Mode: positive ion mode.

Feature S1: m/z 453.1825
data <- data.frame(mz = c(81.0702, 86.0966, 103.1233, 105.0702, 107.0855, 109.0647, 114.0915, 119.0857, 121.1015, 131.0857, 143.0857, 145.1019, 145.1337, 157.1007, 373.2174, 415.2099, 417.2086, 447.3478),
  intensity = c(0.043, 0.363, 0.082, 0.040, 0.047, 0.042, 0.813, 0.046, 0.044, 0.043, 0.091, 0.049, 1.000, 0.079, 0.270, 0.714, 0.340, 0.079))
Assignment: Fragments with one fitting formula: 145.1337 C7H17N2O+, 143.0857 C11H11+, 114.0915 C6H12NO+, 103.1233 C5H15N2+, 86.0966 C5H12N+. RT = 552 s

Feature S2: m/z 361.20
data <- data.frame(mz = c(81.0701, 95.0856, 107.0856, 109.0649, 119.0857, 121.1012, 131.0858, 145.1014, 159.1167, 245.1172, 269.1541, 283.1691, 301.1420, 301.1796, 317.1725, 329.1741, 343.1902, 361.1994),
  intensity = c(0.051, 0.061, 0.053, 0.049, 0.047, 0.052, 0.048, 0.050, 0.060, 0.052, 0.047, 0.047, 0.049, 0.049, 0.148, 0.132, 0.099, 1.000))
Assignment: Fragments with one fitting formula: 159.1167 C12H15+, 131.0858 C10H11+, 121.1012 C9H13+, 119.0857 C9H11+, 109.0649 C7H9O+, 107.0856 C8H11+, 95.0856 C7H11+, 81.0701 C6H9+. RT = 555 s

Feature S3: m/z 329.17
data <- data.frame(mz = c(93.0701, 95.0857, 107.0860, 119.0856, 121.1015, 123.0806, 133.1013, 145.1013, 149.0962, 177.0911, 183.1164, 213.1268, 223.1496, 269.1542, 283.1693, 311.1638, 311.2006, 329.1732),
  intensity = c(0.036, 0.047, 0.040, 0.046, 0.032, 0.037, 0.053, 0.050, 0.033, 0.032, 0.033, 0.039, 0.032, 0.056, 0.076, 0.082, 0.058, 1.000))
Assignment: Fragments with one fitting formula: 149.0962 C10H13O+, 123.0806 C8H11O+, 121.1015 C9H13+, 119.0856 C9H11+, 107.0860 C8H11+, 95.0857 C7H11+, 93.0701 C7H9+. RT = 556 s

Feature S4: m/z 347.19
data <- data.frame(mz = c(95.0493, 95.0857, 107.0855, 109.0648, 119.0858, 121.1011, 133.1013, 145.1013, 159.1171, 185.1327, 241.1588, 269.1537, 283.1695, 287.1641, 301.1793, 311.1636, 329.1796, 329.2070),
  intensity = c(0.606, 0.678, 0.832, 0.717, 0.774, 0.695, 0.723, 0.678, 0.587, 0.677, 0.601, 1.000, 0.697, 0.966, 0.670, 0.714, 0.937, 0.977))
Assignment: Likely calcium adduct ion: CaC16H34NO2Cl+. RT = 556 s

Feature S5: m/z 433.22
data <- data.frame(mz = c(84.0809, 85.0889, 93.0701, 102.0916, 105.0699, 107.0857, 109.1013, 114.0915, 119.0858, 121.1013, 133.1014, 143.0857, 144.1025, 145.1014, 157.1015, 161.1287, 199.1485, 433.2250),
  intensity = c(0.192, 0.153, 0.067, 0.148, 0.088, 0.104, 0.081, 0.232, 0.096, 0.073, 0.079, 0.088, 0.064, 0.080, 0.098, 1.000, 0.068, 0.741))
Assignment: Fragments with one fitting formula: 161.1287 C7H17N2O2+, 144.1025 C7H14NO2+, 143.0857 C11H11+, 121.1013 C9H13+, 119.0858 C9H11+, 114.0915 C6H12NO+, 109.1013 C8H13+, 107.0857 C8H11+, 105.0699 C8H9+, 102.0916 C5H12NO+, 93.0701 C7H9+, 84.0809 C5H10N+. RT = 559 s

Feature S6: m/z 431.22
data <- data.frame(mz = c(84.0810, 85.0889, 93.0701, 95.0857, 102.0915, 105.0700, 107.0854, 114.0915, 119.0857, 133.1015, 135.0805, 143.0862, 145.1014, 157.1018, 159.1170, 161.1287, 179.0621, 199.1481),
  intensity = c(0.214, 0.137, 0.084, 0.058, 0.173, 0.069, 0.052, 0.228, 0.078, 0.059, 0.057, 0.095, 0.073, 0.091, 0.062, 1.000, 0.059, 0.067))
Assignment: Fragments with one fitting formula: 161.1287 C7H17N2O2+, 159.1170 C12H15+, 143.0862 C11H11+, 135.0805 C9H11O+, 119.0857 C9H11+, 114.0915 C6H12NO+, 107.0854 C8H11+, 105.0700 C8H9+, 102.0915 C5H12NO+, 95.0857 C7H11+, 93.0701 C7H9+, 84.0810 C5H10N+. RT = 559 s

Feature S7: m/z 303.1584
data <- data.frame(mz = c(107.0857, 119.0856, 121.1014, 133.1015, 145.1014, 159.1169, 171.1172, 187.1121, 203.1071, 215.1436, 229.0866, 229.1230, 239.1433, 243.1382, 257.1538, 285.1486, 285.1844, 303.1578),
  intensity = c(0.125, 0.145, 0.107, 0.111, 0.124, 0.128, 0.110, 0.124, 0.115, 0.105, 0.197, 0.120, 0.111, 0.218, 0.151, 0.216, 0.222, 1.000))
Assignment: Fragments with one fitting formula: 171.1172 C13H15+, 159.1169 C12H15+, 121.1014 C9H13+, 119.0856 C9H11+, 107.0857 C8H11+. RT = 561 s

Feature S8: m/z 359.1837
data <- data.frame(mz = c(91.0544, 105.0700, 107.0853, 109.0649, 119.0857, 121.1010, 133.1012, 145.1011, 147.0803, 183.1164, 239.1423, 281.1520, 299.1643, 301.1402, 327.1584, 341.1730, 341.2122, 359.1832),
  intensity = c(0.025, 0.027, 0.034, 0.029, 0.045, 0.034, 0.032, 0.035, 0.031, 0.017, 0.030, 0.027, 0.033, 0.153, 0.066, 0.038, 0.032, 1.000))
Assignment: Fragments with one fitting formula: 121.1010 C9H13+, 119.0857 C9H11+, 109.0649 C7H9O+, 107.0853 C8H11+, 105.0700 C8H9+, 91.0544 C7H7+. RT = 561 s

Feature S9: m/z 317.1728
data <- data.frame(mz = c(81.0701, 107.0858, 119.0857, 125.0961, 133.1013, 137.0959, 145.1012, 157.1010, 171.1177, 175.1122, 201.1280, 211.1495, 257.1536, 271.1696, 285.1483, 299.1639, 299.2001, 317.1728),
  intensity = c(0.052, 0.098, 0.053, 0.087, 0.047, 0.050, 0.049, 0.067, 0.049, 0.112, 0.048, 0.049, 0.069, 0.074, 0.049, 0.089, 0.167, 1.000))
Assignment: Fragments with one fitting formula: 137.0959 C9H13O+, 125.0961 C8H13O+, 119.0857 C9H11+, 107.0858 C8H11+, 81.0701 C6H9+. RT = 565 s

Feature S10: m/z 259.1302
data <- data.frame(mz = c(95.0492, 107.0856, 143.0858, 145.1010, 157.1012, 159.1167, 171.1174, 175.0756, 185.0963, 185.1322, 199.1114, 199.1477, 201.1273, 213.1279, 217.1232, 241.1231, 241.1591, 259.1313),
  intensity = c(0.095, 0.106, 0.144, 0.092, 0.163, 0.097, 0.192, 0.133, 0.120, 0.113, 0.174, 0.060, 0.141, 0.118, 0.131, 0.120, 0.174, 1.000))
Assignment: Fragments with one fitting formula: 159.1167 C12H15+, 107.0856 C8H11+, 95.0492 C6H7O+. RT = 568 s

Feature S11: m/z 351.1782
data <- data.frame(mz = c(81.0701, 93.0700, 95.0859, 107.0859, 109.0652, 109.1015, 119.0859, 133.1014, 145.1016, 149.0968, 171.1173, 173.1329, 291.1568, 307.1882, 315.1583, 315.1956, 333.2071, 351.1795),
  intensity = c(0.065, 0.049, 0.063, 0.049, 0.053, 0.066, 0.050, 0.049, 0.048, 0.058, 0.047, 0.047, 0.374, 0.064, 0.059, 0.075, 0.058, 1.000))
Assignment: Fragments with one fitting formula: 173.1329 C13H17+, 171.1173 C13H15+, 149.0968 C10H13O+, 119.0859 C9H11+, 109.1015 C8H13+, 109.0652 C7H9O+, 107.0859 C8H11+, 95.0859 C7H11+, 93.0700 C7H9+, 81.0701 C6H9+. RT = 569 s

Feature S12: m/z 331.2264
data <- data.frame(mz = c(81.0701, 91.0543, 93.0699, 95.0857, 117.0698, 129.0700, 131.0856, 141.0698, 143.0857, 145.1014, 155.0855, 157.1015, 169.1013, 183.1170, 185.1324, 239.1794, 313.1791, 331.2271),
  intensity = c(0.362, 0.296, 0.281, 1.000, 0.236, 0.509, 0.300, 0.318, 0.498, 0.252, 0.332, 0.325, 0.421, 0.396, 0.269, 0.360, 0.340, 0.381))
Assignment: Fragments with one fitting formula: 169.1013 C13H13+, 155.0855 C12H11+, 143.0857 C11H11+, 141.0698 C11H9+, 131.0856 C10H11+, 129.0700 C10H9+, 117.0698 C9H9+, 95.0857 C7H11+, 93.0699 C7H9+, 91.0543 C7H7+, 81.0701 C6H9+. RT = 570 s

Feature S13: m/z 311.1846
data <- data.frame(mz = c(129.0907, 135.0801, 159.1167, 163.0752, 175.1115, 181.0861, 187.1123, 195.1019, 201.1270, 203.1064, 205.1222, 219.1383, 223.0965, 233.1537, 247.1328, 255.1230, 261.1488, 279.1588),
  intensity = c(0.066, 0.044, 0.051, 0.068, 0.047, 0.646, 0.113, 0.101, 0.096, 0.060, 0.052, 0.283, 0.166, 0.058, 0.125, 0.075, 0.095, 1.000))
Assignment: Fragments with one fitting formula: 159.1167 C12H15+, 129.0907 C7H13O2+. RT = 571 s

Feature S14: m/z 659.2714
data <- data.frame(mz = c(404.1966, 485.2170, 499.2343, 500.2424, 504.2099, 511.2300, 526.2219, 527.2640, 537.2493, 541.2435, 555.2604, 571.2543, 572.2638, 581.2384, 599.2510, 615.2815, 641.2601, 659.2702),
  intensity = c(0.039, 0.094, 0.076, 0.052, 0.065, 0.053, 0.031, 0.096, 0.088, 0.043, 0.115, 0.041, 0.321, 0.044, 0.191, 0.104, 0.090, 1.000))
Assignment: No confident match or formula. RT = 573 s

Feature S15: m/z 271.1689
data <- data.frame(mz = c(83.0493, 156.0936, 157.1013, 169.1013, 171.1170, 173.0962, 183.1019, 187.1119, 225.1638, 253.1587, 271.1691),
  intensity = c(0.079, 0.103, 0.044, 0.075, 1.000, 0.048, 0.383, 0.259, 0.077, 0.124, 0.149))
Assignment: Fragments with one fitting formula: 171.1170 C13H15+, 169.1013 C13H13+, 83.0493 C5H7O+. RT = 576 s

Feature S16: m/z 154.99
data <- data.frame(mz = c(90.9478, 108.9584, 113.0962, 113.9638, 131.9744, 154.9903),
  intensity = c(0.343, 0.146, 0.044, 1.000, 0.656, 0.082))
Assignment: Likely iron adduct ion: FeC4H7N2O+. RT = 578 s

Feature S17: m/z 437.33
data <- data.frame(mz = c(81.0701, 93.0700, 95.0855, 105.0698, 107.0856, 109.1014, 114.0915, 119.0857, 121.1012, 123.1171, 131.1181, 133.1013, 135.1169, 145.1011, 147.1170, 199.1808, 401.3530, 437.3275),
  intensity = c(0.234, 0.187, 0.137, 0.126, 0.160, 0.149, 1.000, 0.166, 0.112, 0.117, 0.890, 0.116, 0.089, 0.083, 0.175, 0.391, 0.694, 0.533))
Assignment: Fragments with one fitting formula: 147.1170 C11H15+, 135.1169 C10H15+, 131.1181 C6H15N2O+, 123.1171 C9H15+, 121.1012 C9H13+, 119.0857 C9H11+, 114.0915 C6H12NO+, 109.1014 C8H13+, 107.0856 C8H11+, 105.0698 C8H9+, 95.0855 C7H11+, 93.0700 C7H9+, 81.0701 C6H9+. RT = 578 s

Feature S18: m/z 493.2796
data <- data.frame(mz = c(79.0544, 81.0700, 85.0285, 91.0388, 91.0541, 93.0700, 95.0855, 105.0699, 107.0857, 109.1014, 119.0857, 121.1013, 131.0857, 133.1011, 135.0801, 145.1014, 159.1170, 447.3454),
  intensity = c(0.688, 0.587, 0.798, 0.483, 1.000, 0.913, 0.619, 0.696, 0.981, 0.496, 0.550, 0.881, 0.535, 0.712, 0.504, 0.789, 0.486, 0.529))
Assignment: Fragments with one fitting formula: 159.1170 C12H15+, 135.0801 C9H11O+, 131.0857 C10H11+, 121.1013 C9H13+, 119.0857 C9H11+, 109.1014 C8H13+, 107.0857 C8H11+, 105.0699 C8H9+, 95.0855 C7H11+, 93.0700 C7H9+, 91.0541 C7H7+, 91.0388 C3H7O3+, 85.0285 C4H5O2+, 81.0700 C6H9+, 79.0544 C6H7+. RT = 580 s

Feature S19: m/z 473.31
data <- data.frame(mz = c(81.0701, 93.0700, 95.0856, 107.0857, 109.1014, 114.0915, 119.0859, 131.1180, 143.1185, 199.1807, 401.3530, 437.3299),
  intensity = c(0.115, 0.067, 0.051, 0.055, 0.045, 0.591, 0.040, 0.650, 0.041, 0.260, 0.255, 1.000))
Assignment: Fragments with one fitting formula: 131.1180 C6H15N2O+, 114.0915 C6H12NO+, 107.0857 C8H11+, 95.0856 C7H11+, 93.0700 C7H9+, 81.0701 C6H9+. RT = 580 s

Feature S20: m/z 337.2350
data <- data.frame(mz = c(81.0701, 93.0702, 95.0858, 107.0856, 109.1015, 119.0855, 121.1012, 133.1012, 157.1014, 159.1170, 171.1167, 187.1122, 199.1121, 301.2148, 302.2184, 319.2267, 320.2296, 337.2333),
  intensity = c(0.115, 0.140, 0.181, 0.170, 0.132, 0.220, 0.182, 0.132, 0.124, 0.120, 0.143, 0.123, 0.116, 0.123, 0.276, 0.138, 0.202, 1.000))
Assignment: Fragments with one fitting formula: 121.1012 C9H13+, 119.0855 C9H11+, 109.1015 C8H13+, 107.0856 C8H11+, 95.0858 C7H11+, 93.0702 C7H9+, 81.0701 C6H9+. RT = 581 s

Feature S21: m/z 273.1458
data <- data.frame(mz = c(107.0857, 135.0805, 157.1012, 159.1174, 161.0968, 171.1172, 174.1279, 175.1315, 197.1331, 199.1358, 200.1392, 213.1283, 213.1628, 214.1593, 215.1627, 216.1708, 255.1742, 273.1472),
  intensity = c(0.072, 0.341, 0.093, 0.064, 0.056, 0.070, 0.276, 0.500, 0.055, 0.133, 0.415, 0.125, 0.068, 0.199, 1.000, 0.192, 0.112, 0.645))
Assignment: Fragments with one fitting formula: 159.1174 C12H15+, 135.0805 C9H11O+, 107.0857 C8H11+. RT = 582 s

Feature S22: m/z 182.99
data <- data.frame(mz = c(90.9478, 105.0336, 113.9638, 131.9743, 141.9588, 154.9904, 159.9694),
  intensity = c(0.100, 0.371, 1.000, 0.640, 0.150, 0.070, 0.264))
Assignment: Likely inorganic or metal-containing ion. RT = 583 s

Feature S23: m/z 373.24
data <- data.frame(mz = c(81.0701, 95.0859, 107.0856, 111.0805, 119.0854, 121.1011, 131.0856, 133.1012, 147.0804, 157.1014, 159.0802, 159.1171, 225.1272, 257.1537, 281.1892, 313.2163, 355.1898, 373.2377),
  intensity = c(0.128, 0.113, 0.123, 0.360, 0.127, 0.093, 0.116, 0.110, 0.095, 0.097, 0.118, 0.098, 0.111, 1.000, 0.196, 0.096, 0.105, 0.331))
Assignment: Fragments with one fitting formula: 159.1171 C12H15+, 159.0802 C11H11O+, 131.0856 C10H11+, 121.1011 C9H13+, 119.0854 C9H11+, 111.0805 C7H11O+, 107.0856 C8H11+, 95.0859 C7H11+, 81.0701 C6H9+. RT = 585 s

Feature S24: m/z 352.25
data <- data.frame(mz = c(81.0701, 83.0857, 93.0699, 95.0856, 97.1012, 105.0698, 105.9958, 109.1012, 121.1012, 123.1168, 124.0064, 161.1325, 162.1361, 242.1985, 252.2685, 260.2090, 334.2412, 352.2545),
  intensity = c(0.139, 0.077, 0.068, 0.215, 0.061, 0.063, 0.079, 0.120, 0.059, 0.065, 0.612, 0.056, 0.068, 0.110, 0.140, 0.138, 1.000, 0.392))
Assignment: Fragments with one fitting formula: 161.1325 C12H17+, 123.1168 C9H15+, 121.1012 C9H13+, 109.1012 C8H13+, 105.0698 C8H9+, 97.1012 C7H13+, 95.0856 C7H11+, 93.0699 C7H9+, 83.0857 C6H11+, 81.0701 C6H9+. RT = 586 s

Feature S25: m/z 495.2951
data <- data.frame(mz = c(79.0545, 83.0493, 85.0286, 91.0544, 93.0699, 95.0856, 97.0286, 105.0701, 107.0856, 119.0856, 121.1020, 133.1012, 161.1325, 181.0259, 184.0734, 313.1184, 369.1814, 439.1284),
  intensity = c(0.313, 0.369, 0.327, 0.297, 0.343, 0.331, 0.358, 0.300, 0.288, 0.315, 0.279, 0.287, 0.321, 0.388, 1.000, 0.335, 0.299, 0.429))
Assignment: Fragments with one fitting formula: 161.1325 C12H17+, 119.0856 C9H11+, 107.0856 C8H11+, 105.0701 C8H9+, 97.0286 C5H5O2+, 95.0856 C7H11+, 93.0699 C7H9+, 91.0544 C7H7+, 85.0286 C4H5O2+, 83.0493 C5H7O+, 79.0545 C6H7+. RT = 586 s

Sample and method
Source given for the study: environmental samples
Acquired on: Q Exactive
Preparation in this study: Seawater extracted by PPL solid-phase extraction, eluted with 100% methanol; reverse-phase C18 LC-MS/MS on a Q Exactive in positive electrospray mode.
Material: seawater dissolved organic matter
Method: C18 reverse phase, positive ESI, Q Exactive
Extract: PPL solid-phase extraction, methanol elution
Latitude and longitude as deposited: 34.85 N, 121.53 W
Dataset: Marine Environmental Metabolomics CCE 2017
